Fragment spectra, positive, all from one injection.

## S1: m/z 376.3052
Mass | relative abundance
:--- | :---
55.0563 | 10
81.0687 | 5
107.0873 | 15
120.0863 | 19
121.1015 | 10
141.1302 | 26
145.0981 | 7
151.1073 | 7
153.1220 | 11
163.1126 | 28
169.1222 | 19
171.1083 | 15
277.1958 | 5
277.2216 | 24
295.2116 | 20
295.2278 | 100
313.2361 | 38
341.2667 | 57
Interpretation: Best ion formula, uncertain: C20H42NO5+. tR 22.8 min.

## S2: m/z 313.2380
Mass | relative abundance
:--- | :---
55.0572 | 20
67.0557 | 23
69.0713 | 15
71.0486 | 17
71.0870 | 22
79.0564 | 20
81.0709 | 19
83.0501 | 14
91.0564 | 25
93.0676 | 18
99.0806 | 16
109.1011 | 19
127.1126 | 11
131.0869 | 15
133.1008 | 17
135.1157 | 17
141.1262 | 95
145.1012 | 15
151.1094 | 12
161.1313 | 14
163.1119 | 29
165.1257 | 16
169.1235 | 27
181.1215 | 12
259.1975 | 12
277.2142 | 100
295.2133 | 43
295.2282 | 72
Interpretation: Composition C18H33O4+; not identified further. This scan alone may not settle the call. tR 22.8 min.

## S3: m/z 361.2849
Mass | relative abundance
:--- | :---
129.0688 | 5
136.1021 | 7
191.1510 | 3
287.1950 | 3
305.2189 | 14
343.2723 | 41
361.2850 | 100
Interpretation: Best ion formula, uncertain: C22H37N2O2+. This scan alone may not settle the call. tR 23.0 min.

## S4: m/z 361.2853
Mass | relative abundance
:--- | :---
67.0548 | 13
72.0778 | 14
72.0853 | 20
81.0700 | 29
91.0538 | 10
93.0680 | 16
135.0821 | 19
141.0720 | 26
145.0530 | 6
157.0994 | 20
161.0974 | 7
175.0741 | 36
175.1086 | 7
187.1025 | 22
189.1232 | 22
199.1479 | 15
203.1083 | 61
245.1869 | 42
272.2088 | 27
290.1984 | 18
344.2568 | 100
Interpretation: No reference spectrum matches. Formula: undetermined. Fragments with one fitting formula: 91.0538 C7H7+, 81.0700 C6H9+, 67.0548 C5H7+. tR 23.1 min.

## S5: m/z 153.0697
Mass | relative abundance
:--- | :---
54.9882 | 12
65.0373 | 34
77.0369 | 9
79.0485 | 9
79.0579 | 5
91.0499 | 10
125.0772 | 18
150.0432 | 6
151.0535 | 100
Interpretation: Composition C12H9+; not identified further. tR 23.1 min.

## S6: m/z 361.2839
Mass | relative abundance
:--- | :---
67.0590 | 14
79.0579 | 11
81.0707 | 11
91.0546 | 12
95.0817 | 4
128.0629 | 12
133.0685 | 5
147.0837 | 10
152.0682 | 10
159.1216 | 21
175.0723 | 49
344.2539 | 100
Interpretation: Composition C22H37N2O2+; not identified further. This scan alone may not settle the call. tR 23.1 min.

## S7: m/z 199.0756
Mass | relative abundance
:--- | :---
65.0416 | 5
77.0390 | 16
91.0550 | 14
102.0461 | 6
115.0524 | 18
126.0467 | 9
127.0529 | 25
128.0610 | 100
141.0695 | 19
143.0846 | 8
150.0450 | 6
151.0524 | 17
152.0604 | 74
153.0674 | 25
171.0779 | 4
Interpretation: Composition C13H11O2+; not identified further. This scan alone may not settle the call. tR 23.2 min.

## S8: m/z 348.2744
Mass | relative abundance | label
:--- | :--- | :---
65.0429 | 6 | 
67.0557 | 33 | 
69.0714 | 5 | 
79.0551 | 8 | C6H7+
81.0701 | 16 | C6H9+
83.0857 | 8 | C6H11+
93.0762 | 12 | 
107.0838 | 6 | 
109.1013 | 43 | C8H13+
111.0868 | 10 | 
123.1197 | 5 | 
127.1114 | 8 | C8H15O+
131.0849 | 7 | C10H11+
133.1051 | 13 | 
135.1180 | 6 | C10H15+
141.1277 | 24 | C9H17O+
149.1363 | 7 | 
155.1074 | 100 | C9H15O2+
163.1119 | 13 | C11H15O+
165.1285 | 16 | C11H17O+
173.1168 | 27 | C9H17O3+
179.1374 | 8 | 
195.1334 | 20 | 
199.1300 | 7 | 
277.2117 | 42 | 
277.2387 | 21 | C15H33O4+
295.2161 | 24 | 
295.2360 | 25 | 
Interpretation: Likely formula C18H34O5 ([M+NH4]+, ion C18H38NO5+). Class: Fatty Acyls. Confidence 0.90. tR 23.2 min.

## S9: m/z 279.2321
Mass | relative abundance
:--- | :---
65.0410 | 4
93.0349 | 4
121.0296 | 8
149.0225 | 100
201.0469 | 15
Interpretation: Best ion formula, uncertain: C18H31O2+. This spectrum alone may not be enough to confirm it. Some main peaks are unassigned, so the spectrum may be mixed. tR 23.2 min.

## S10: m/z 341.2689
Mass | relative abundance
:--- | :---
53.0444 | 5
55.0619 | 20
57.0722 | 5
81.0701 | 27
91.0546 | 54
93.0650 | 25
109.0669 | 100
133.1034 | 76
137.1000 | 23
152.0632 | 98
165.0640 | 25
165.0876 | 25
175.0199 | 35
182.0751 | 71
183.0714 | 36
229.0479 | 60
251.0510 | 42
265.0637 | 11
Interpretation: Best ion formula, uncertain: C20H37O4+. This scan alone may not settle the call. tR 23.3 min.

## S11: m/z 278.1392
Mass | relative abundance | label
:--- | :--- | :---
122.0276 | 8 | 
148.0728 | 5 | 
164.0712 | 33 | C9H10NO2+
176.0704 | 67 | C10H10NO2+
190.0860 | 59 | C11H12NO2+
219.1822 | 8 | 
232.1298 | 100 | 
Interpretation: Likely formula C15H19NO4 ([M+H]+, ion C15H20NO4+). This scan alone may not settle the call. Confidence 0.89. tR 23.4 min.

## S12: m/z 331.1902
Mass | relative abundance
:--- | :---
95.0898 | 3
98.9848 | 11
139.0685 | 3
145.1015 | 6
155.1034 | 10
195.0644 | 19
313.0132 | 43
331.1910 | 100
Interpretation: Best ion formula, uncertain: C20H27O4+. tR 23.4 min.

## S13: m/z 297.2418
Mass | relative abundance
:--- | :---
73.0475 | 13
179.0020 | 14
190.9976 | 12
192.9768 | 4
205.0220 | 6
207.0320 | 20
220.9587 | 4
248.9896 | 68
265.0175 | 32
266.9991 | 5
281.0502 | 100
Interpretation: Reads as siloxane background ion. Confidence 0.95. tR 23.5 min.

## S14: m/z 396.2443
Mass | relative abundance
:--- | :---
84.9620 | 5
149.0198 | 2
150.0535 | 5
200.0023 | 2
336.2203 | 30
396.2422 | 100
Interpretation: Best ion formula, uncertain: C20H36NaO6+. The selected precursor is its M+1 isotope peak. tR 23.5 min.

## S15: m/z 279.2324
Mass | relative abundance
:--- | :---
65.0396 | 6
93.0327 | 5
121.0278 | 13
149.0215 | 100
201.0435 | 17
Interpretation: Best ion formula, uncertain: C18H31O2+. Possibly formed in the source. Some main peaks are unassigned, so the spectrum may be mixed. tR 23.5 min.

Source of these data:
Source given for the study: vinegar
Acquired on: Agilent 5977B,  TripleTOF5600
Material: commercial vinegar
Title: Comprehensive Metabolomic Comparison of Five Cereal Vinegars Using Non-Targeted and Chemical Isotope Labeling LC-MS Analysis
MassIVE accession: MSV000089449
